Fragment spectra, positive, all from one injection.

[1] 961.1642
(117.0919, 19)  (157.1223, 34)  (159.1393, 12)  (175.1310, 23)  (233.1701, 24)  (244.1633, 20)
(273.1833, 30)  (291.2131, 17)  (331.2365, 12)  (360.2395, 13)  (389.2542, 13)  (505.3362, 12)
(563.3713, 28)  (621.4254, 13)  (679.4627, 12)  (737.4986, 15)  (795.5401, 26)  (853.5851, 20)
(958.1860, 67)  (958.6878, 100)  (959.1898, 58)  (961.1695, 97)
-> By mass alone: 157.1223 C9H17O2+. No confident formula. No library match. Observed at 699 s.

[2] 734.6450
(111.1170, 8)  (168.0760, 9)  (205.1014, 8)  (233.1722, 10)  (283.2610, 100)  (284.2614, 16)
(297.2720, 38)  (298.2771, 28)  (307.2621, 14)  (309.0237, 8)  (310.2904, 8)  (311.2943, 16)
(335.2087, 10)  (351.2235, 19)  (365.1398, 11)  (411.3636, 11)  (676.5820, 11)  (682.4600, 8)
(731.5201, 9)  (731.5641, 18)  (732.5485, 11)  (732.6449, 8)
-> By mass alone: 168.0760 C7H10N3O2+, 111.1170 C8H15+. No confident formula. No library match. Observed at 703 s.

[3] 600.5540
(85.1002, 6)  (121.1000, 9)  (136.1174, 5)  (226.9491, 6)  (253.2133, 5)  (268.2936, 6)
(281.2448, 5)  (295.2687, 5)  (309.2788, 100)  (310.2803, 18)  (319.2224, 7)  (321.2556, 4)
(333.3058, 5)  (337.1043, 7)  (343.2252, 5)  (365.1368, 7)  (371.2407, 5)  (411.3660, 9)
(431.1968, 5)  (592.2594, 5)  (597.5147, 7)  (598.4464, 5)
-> Tentative composition C36H74NO5+. Confidence 0.65. Observed at 710 s.
Assigned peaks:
  309.2788 = C20H37O2+
  121.1000 = C9H13+
  85.1002 = C6H13+

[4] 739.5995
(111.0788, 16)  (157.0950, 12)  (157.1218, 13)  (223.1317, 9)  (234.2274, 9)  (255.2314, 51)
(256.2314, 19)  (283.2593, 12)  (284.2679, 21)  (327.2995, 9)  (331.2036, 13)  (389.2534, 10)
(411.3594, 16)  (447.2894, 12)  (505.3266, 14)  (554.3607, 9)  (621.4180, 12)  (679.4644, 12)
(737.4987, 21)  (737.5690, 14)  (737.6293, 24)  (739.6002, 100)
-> No confident formula. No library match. Observed at 714 s.

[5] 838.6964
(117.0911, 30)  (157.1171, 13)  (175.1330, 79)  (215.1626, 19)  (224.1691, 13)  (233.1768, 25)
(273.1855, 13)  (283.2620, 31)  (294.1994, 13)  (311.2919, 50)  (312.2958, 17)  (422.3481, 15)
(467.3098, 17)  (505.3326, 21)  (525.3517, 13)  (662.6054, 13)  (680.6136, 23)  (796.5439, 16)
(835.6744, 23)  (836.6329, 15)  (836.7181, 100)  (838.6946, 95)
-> By mass alone: 117.0911 C6H13O2+. No confident formula. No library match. Observed at 746 s.

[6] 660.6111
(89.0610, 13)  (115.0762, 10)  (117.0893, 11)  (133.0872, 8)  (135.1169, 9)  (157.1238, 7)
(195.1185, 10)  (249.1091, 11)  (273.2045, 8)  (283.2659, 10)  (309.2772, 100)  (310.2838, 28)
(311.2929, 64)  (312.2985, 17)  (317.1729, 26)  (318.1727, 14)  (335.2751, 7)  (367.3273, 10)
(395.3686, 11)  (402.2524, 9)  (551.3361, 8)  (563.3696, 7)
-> By mass alone: 135.1169 C10H15+. Ranked ion formulas (unconfirmed): C39H82NO6+ (score 0.41, explains 36%). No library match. Observed at 749 s.

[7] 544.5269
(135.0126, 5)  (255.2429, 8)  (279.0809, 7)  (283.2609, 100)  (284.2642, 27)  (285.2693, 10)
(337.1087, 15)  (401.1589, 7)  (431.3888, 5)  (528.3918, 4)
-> Likely formula C33H66O4 ([M+NH4]+, ion C33H70NO4+). Confidence 0.76. Observed at 760 s.
Assigned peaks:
  283.2609 = C18H35O2+

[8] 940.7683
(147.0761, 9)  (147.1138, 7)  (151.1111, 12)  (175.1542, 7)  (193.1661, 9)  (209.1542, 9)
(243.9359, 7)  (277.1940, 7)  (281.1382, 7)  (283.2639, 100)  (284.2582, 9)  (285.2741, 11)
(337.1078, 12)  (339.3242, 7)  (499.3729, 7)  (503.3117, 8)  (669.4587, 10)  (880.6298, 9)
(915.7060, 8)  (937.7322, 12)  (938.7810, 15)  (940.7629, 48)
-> By mass alone: 147.0761 C5H11N2O3+. No confident formula. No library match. Observed at 761 s.

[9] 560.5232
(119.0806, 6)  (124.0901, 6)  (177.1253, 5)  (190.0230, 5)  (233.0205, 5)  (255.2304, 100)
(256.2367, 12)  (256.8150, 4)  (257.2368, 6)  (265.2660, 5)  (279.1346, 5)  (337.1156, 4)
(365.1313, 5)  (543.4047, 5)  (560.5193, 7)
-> Likely formula C33H66O5 ([M+NH4]+, ion C33H70NO5+). A better scan would help confirm this. Confidence 0.86. Observed at 763 s.
Assigned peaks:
  560.5193 = C33H70NO5+ (precursor)
  255.2304 = C16H31O2+

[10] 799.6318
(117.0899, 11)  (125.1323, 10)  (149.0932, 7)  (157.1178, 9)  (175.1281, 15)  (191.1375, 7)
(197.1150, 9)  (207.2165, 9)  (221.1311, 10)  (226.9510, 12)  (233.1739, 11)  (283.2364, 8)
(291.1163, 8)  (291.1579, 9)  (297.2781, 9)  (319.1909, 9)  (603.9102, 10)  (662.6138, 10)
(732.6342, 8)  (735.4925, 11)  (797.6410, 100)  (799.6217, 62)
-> Tentative composition C46H87O10+. This ion alone may not settle the call. Much of the strong signal is not assigned to this ion. Observed at 765 s.

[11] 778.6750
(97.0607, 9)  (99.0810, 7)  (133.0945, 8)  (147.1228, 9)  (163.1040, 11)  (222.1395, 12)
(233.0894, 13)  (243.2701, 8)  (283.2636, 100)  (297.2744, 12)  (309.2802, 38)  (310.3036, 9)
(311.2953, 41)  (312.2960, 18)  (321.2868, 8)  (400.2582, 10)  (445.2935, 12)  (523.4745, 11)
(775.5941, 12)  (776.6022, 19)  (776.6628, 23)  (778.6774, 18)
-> By mass alone: 147.1228 C5H15N4O+, 99.0810 C6H11O+. No confident formula. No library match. Observed at 766 s.

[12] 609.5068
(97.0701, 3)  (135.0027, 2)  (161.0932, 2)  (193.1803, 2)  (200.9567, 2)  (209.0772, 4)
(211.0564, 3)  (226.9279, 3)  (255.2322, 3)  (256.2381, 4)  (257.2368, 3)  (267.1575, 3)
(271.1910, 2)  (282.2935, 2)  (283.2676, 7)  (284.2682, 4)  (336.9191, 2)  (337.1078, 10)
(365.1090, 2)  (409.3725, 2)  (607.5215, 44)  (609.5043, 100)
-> Tentative composition C37H69O6+. A better scan would help confirm this. Observed at 774 s.

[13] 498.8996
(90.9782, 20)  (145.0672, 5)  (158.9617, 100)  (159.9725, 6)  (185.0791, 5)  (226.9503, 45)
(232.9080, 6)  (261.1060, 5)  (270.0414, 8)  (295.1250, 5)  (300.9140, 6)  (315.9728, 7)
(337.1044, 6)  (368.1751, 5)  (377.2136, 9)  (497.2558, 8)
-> Reads as inorganic or metal-containing ion. Confidence 0.80. Observed at 797 s.

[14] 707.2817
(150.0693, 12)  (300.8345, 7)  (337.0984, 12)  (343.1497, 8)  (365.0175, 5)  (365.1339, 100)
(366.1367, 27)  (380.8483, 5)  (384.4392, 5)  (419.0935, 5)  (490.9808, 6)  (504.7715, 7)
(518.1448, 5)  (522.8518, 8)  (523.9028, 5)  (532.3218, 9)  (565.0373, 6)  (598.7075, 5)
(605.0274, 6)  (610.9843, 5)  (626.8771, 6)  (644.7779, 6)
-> [2M+Na]+ of C20H22O5; a weak lead is Di(propylene glycol) dibenzoate, CC(COCC(C)OC(=O)c1ccccc1)OC(=O)c1ccccc1 or something close to it. This ion alone may not settle the call. Confidence 0.61. Observed at 833 s.
Assigned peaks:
  419.0935 = C18H20NaO10+
  365.1339 = C20H22NaO5+
  343.1497 = C18H24NaO5+

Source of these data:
Sample origin: Homo sapiens
Mass spectrometer: maXis
Study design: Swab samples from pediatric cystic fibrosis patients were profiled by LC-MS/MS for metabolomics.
Clinical group: pediatric cystic fibrosis
Method: maXis LC-MS/MS
Data set: Pediatric CF samples
Tags: Cystic fibrosis, pediatric
Accession: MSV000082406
